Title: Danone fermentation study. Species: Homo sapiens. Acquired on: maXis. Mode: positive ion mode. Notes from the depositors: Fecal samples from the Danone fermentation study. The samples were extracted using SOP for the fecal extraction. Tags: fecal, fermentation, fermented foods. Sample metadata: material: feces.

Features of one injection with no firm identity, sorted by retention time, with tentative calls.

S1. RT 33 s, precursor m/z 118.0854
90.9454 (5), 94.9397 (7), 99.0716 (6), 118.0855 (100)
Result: Ion formula probably C5H12NO2+. Another ion of the same compound would help confirm this.

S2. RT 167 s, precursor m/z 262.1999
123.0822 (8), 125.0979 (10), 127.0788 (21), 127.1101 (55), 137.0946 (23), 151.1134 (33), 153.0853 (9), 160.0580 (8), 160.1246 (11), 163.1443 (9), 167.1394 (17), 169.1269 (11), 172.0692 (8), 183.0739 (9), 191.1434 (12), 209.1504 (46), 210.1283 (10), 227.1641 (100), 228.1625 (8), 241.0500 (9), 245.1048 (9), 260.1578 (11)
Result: Ion formula probably C13H28NO4+. This scan alone may not settle the call.

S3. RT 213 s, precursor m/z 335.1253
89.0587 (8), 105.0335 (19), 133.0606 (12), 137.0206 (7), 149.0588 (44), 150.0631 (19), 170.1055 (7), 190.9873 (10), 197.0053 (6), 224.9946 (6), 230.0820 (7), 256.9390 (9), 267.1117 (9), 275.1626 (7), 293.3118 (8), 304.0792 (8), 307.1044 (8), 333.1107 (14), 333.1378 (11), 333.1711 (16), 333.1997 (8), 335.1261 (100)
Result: Composition C19H20NaO4+; not identified further. Another ion of the same compound would help confirm this.

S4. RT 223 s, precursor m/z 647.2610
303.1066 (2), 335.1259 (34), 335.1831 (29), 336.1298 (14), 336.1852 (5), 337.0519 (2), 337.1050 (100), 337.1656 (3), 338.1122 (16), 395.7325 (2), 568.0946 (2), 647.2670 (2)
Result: Ion formula probably C38H40NaO8+. (p = 0.83).
Annotated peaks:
338.1122 = C18H19NaO5+•
647.2670 = C38H40NaO8+ precursor

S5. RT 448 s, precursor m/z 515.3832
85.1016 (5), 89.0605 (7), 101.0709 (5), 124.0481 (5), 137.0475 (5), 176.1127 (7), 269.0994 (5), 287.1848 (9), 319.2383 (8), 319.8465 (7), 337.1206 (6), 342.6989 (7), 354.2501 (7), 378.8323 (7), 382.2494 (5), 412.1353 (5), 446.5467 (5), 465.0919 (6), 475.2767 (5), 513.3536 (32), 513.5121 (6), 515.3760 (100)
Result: Small ions: 101.0709 C4H9N2O+, 89.0605 C4H9O2+, 85.1016 C6H13+. Possible markers: 89.0605 (polyethylene glycol unit). No confident formula. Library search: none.

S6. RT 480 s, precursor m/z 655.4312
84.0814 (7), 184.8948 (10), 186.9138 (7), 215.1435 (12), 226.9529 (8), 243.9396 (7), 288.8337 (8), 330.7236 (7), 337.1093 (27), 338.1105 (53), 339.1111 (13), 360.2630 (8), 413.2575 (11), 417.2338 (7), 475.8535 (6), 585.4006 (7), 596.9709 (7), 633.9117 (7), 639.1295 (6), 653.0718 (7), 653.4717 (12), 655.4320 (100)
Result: Small ions: 84.0814 C5H10N+. No confident formula. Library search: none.

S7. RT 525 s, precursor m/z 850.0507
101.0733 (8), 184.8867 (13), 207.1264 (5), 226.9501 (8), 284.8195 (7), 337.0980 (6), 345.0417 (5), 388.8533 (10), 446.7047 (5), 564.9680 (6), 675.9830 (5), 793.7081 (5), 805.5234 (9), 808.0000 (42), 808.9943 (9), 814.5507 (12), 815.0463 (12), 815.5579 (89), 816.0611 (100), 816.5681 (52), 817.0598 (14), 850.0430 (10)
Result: Neutral losses: H2S to 816.0611, C3H6 to 808.0000. No confident formula. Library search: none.

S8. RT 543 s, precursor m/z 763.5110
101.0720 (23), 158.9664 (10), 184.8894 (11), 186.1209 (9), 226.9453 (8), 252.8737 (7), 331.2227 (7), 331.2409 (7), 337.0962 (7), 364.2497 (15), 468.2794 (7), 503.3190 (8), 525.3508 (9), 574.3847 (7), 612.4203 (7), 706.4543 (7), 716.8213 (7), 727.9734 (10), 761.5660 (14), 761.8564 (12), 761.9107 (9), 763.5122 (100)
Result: Ion formula probably C42H76KO9+. Another ion of the same compound would help confirm this.

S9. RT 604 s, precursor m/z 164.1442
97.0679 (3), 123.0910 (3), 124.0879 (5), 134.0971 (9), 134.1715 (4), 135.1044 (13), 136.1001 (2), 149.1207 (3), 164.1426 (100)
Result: Ion formula probably C11H18N+. The call may need more than this one scan. (p = 0.60).
Annotated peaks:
134.0971 = C9H12N+ (C2H6 lost)
135.1044 = C9H13N+•
149.1207 = C10H15N+•
164.1426 = C11H18N+ precursor

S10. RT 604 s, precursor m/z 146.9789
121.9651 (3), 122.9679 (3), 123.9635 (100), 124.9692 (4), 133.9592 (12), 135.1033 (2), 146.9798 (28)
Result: Reads as inorganic or metal-containing ion. (p = 0.80)

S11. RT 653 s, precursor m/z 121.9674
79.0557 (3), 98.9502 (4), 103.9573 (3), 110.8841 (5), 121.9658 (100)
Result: Reads as inorganic or metal-containing ion. (p = 0.65)

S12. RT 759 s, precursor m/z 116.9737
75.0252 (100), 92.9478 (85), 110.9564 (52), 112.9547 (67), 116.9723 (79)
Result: Ion formula probably C4H2ClO2+.
